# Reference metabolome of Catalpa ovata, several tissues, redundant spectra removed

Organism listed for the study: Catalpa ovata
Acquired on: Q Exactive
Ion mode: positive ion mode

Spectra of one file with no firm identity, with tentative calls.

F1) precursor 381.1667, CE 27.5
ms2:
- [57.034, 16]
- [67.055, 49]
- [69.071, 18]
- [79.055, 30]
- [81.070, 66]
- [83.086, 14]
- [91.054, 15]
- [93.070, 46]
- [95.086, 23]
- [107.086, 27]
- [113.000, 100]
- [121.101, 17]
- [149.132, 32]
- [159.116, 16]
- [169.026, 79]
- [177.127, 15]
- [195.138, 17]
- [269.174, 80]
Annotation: Ranked ion formulas (unconfirmed): C16H30O8P+ (76% of fragment height); C21H26NaO5+ (76% of fragment height). If right, neutral C16H29O8P, [M+H]+. If C16H30O8P+: main product ions: 269.174 C15H25O4+, 195.138 C12H19O2+, 177.127 C12H17O+, 169.026 C4H10O5P+, 159.116 C12H15+, 149.132 C11H17+, 121.101 C9H13+, 113.000 CH6O4P+, 107.086 C8H11+, 95.086 C7H11+, 93.070 C7H9+, 91.054 C7H7+, 83.086 C6H11+, 81.070 C6H9+, 79.055 C6H7+, 69.071 C5H9+, 67.055 C5H7+, 57.034 C3H5O+. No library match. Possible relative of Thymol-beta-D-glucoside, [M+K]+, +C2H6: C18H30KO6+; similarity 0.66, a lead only.

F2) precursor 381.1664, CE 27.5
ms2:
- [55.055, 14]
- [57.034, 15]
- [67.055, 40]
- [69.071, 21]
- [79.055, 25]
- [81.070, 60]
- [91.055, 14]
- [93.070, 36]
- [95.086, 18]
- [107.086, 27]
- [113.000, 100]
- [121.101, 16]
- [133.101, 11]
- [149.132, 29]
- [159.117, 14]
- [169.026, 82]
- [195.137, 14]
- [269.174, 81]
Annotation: Ranked ion formulas (unconfirmed): C16H30O8P+ (83% of fragment height); C21H26NaO5+ (83% of fragment height). If right, neutral C16H29O8P, [M+H]+. If C16H30O8P+: peaks explained: 269.174 C15H25O4+, 195.137 C12H19O2+, 169.026 C4H10O5P+, 159.117 C12H15+, 149.132 C11H17+, 133.101 C10H13+, 121.101 C9H13+, 113.000 CH6O4P+, 107.086 C8H11+, 95.086 C7H11+, 93.070 C7H9+, 91.055 C7H7+, 81.070 C6H9+, 79.055 C6H7+, 69.071 C5H9+, 67.055 C5H7+, 57.034 C3H5O+, 55.055 C4H7+. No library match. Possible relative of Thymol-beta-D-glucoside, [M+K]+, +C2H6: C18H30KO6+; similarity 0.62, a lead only.

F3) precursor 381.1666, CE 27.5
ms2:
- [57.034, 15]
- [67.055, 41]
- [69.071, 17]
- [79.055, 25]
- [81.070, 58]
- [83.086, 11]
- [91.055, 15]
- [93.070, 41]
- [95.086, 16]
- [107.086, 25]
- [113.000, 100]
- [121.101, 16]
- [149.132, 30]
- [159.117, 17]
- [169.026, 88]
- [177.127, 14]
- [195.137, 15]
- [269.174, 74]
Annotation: Ranked ion formulas (unconfirmed): C16H30O8P+ (75% of fragment height); C21H26NaO5+ (75% of fragment height). If right, neutral C16H29O8P, [M+H]+. If C16H30O8P+: fragment formulas: 269.174 C15H25O4+, 195.137 C12H19O2+, 177.127 C12H17O+, 169.026 C4H10O5P+, 159.117 C12H15+, 149.132 C11H17+, 121.101 C9H13+, 113.000 CH6O4P+, 107.086 C8H11+, 95.086 C7H11+, 93.070 C7H9+, 91.055 C7H7+, 83.086 C6H11+, 81.070 C6H9+, 79.055 C6H7+, 69.071 C5H9+, 67.055 C5H7+, 57.034 C3H5O+. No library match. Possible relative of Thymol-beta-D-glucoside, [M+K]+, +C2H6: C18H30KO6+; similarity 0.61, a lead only.

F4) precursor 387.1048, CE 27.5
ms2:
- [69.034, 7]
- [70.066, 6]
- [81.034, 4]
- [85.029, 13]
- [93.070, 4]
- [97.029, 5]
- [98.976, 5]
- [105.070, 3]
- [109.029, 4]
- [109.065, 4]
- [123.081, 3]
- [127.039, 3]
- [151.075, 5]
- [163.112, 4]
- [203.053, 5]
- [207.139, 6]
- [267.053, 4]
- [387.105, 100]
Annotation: Fragments with one fitting formula: 163.112 C11H15O+, 127.039 C6H7O3+, 123.081 C8H11O+, 109.065 C7H9O+, 109.029 C6H5O2+, 105.070 C8H9+, 97.029 C5H5O2+, 93.070 C7H9+, 85.029 C4H5O2+, 81.034 C5H5O+, 70.066 C4H8N+. Often a marker: 70.066 (proline immonium); isomers are possible. No confident formula. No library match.

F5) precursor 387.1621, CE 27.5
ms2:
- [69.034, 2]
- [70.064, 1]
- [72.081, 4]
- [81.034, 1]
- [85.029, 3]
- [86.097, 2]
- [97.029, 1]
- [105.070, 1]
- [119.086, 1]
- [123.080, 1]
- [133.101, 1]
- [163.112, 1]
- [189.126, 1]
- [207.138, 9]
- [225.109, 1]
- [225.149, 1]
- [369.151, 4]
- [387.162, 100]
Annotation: Neutral losses: C6H10O5 to 225.109. Fragments with one fitting formula: 163.112 C11H15O+, 133.101 C10H13+, 123.080 C8H11O+, 119.086 C9H11+, 105.070 C8H9+, 97.029 C5H5O2+, 86.097 C5H12N+. Often a marker: 86.097 (leucine or isoleucine immonium); isomers are possible. No confident formula. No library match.

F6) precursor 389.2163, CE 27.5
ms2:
- [55.019, 38, "C3H3O+"]
- [85.029, 11, "C4H5O2+"]
- [103.055, 15, "C8H7+"]
- [107.049, 10, "C7H7O+"]
- [125.096, 15, "C8H13O+"]
- [129.070, 9, "C10H9+"]
- [131.049, 19, "C9H7O+"]
- [137.060, 35, "C8H9O2+"]
- [149.060, 13, "C9H9O2+"]
- [149.096, 21, "C10H13O+"]
- [167.070, 22, "C9H11O3+"]
- [175.075, 12, "C11H11O2+"]
- [177.054, 37, "C10H9O3+"]
- [181.049, 100, "C9H9O4+"]
- [189.090, 9, "C12H13O2+"]
- [191.143, 9, "C13H19O+ (loss of C6H14O7)"]
- [209.081, 56, "C11H13O4+ (loss of C8H20O4)"]
- [209.153, 30, "C13H21O2+ (loss of C6H12O6)"]
Annotation: Best ion formula, uncertain: C19H33O8+.

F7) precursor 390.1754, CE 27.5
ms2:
- [70.066, 45, "C4H8N+"]
- [81.070, 14, "C6H9+"]
- [85.029, 24, "C4H5O2+"]
- [86.097, 20, "C5H12N+"]
- [93.070, 23, "C7H9+"]
- [95.050, 33, "C6H7O+"]
- [105.070, 18, "C8H9+"]
- [121.065, 25, "C8H9O+"]
- [133.065, 15, "C9H9O+"]
- [149.060, 17, "C9H9O2+"]
- [164.107, 17, "C10H14NO+"]
- [167.070, 45, "C9H11O3+"]
- [178.050, 44, "C9H8NO3+"]
- [192.102, 50, "C11H14NO2+ (loss of C6H14O7)"]
- [205.061, 16]
- [210.112, 41, "C11H16NO3+ (loss of C6H12O6)"]
- [228.124, 29]
- [390.177, 100, "C17H28NO9+ precursor"]
Annotation: Best ion formula, uncertain: C17H28NO9+.

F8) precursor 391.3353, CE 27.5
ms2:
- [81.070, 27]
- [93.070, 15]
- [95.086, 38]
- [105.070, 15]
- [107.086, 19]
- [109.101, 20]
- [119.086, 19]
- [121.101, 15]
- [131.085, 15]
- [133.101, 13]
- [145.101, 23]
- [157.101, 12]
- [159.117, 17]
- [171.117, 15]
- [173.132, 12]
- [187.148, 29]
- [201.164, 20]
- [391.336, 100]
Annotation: Ranked ion formulas (unconfirmed): C29H43+ (92% of fragment height). If C29H43+: assigned ions: 201.164 C15H21+, 187.148 C14H19+, 173.132 C13H17+, 171.117 C13H15+, 159.117 C12H15+, 157.101 C12H13+, 145.101 C11H13+, 133.101 C10H13+, 131.085 C10H11+, 121.101 C9H13+, 119.086 C9H11+, 109.101 C8H13+, 107.086 C8H11+, 105.070 C8H9+, 95.086 C7H11+, 93.070 C7H9+, 81.070 C6H9+. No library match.

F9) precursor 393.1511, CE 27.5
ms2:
- [72.081, 5, "C4H10N+"]
- [120.081, 6, "C8H10N+"]
- [204.088, 7, "C9H10N5O+ (loss of C7H11NO5)"]
- [216.088, 100]
- [217.094, 4]
- [218.103, 4]
- [225.064, 12]
- [226.072, 4]
- [230.103, 9]
- [240.088, 59]
- [241.095, 4]
- [246.098, 7]
- [268.083, 4]
- [272.114, 4]
- [300.109, 59, "C14H14N5O3+ (loss of C2H7NO3)"]
- [361.125, 7, "C15H17N6O5+ (loss of CH4O)"]
- [375.143, 5]
- [393.150, 28, "C16H21N6O6+ precursor"]
Annotation: [M+H]+ of C16H20N6O6; best candidate, uncertain: COC(=O)NC(C(=O)OC)C(O)Cc1c(C)nc2n(C)c3nc[nH]c3c(=O)n12. Class: Carboxylic acids and derivatives.
Chance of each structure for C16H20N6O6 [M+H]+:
  COC(=O)NC(C(=O)OC)C(O)Cc1c(C)nc2n(C)c3nc[nH]c3c(=O)n12 65%
  COC(=O)NC(CC(O)c1c(C)nc2n(C)c3nc[nH]c3c(=O)n12)C(=O)OC (in silico) 3%
  not listed 32%

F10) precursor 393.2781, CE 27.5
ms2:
- [57.071, 47, "C4H9+"]
- [67.055, 52, "C5H7+"]
- [81.070, 87, "C6H9+"]
- [91.055, 59, "C7H7+"]
- [93.070, 80, "C7H9+"]
- [95.050, 58, "C6H7O+"]
- [95.086, 81, "C7H11+"]
- [98.984, 63]
- [105.070, 100, "C8H9+"]
- [107.086, 53, "C8H11+"]
- [113.000, 95]
- [119.086, 93, "C9H11+"]
- [131.085, 50, "C10H11+"]
- [133.101, 51, "C10H13+"]
- [145.101, 62, "C11H13+"]
- [155.010, 88]
- [157.101, 56, "C12H13+"]
- [169.026, 98]
Annotation: C27H37O2+; most likely C27H36O2 as [M+H]+. No structure assigned. Class: Prenol lipids.
Chance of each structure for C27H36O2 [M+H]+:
  3-hydroxy-10'-apo-alpha-carotenal, CC(C=CC=O)=CC=CC=C(C)C=CC=C(C)C=CC1C(C)=CC(O)CC1(C)C 37%
  not listed 63%

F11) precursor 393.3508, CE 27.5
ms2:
- [55.055, 45, "C4H7+"]
- [57.071, 25, "C4H9+"]
- [67.055, 16, "C5H7+"]
- [69.071, 36, "C5H9+"]
- [81.070, 72, "C6H9+"]
- [83.086, 100, "C6H11+"]
- [93.070, 18, "C7H9+"]
- [95.086, 22, "C7H11+"]
- [105.070, 20, "C8H9+"]
- [107.086, 26, "C8H11+"]
- [109.102, 14, "C8H13+"]
- [119.086, 16, "C9H11+"]
- [145.101, 24, "C11H13+"]
- [147.117, 15, "C11H15+"]
- [157.101, 26, "C12H13+"]
- [159.117, 20, "C12H15+"]
- [295.241, 17]
- [393.351, 93, "C29H45+ precursor"]
Annotation: Best ion formula, uncertain: C29H45+.
Chance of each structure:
  7alpha-Hydroxystigmasterol, CCC(C=CC(C)C1CCC2C3C(O)C=C4CC(O)CCC4(C)C3CCC12C)C(C)C as [M+H-2H2O]+ 8%
  CCC(C=CC(C)C1CCC2C3C=CC4=CC=CCC4(C)C3CCC12C)C(C)C as [M+H]+ 5%
  CCC(C=CC(C)C1CCC2C3CC=C4CC(O)CC(O)C4(C)C3CCC12C)C(C)C as [M+H-2H2O]+ 5%
  not listed 82%

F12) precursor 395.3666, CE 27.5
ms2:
- [57.071, 18, "C4H9+"]
- [67.055, 24, "C5H7+"]
- [69.071, 26, "C5H9+"]
- [71.086, 15, "C5H11+"]
- [81.070, 56, "C6H9+"]
- [83.086, 16, "C6H11+"]
- [91.055, 22, "C7H7+"]
- [93.070, 16, "C7H9+"]
- [95.086, 38, "C7H11+"]
- [105.070, 33, "C8H9+"]
- [107.086, 16, "C8H11+"]
- [109.101, 20, "C8H13+"]
- [131.085, 21, "C10H11+"]
- [133.101, 32, "C10H13+"]
- [145.101, 51, "C11H13+"]
- [147.117, 27, "C11H15+"]
- [159.117, 37, "C12H15+"]
- [395.366, 100, "C29H47+ precursor"]
Annotation: C29H47+; most likely C29H50O2 as [M+H-2H2O]+. No structure assigned. Class: Steroids and steroid derivatives.

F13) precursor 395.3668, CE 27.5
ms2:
- [57.071, 18, "C4H9+"]
- [67.055, 23, "C5H7+"]
- [69.071, 25, "C5H9+"]
- [71.086, 17, "C5H11+"]
- [81.070, 60, "C6H9+"]
- [91.055, 22, "C7H7+"]
- [93.070, 18, "C7H9+"]
- [95.086, 37, "C7H11+"]
- [105.070, 29, "C8H9+"]
- [107.086, 19, "C8H11+"]
- [109.101, 17, "C8H13+"]
- [131.086, 20, "C10H11+"]
- [133.101, 33, "C10H13+"]
- [145.101, 55, "C11H13+"]
- [147.117, 26, "C11H15+"]
- [159.117, 44, "C12H15+"]
- [173.132, 16, "C13H17+"]
- [395.367, 100, "C29H47+ precursor"]
Annotation: C29H47+; most likely C29H50O2 as [M+H-2H2O]+. No structure assigned. Class: Steroids and steroid derivatives.

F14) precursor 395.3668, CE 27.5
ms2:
- [57.071, 22, "C4H9+"]
- [67.055, 31, "C5H7+"]
- [69.071, 32, "C5H9+"]
- [79.055, 19, "C6H7+"]
- [81.070, 55, "C6H9+"]
- [91.055, 25, "C7H7+"]
- [93.070, 19, "C7H9+"]
- [95.086, 40, "C7H11+"]
- [105.070, 36, "C8H9+"]
- [107.086, 27, "C8H11+"]
- [109.101, 21, "C8H13+"]
- [117.070, 20, "C9H9+"]
- [131.086, 22, "C10H11+"]
- [133.101, 33, "C10H13+"]
- [145.101, 59, "C11H13+"]
- [147.116, 24, "C11H15+"]
- [159.117, 41, "C12H15+"]
- [395.367, 100, "C29H47+ precursor"]
Annotation: C29H47+; most likely C29H50O2 as [M+H-2H2O]+. No structure assigned. Class: Steroids and steroid derivatives.

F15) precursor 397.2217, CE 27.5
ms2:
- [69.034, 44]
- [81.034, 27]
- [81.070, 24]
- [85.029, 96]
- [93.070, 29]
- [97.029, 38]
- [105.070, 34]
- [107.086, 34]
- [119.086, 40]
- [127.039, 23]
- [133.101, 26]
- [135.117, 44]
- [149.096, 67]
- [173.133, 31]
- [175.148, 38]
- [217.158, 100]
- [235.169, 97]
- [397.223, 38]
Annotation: Neutral losses: C6H10O5 to 235.169, C6H12O6 to 217.158. Fragments with one fitting formula: 173.133 C13H17+, 149.096 C10H13O+, 135.117 C10H15+, 133.101 C10H13+, 127.039 C6H7O3+, 119.086 C9H11+, 107.086 C8H11+, 105.070 C8H9+, 97.029 C5H5O2+, 93.070 C7H9+, 85.029 C4H5O2+, 81.070 C6H9+. No confident formula. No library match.
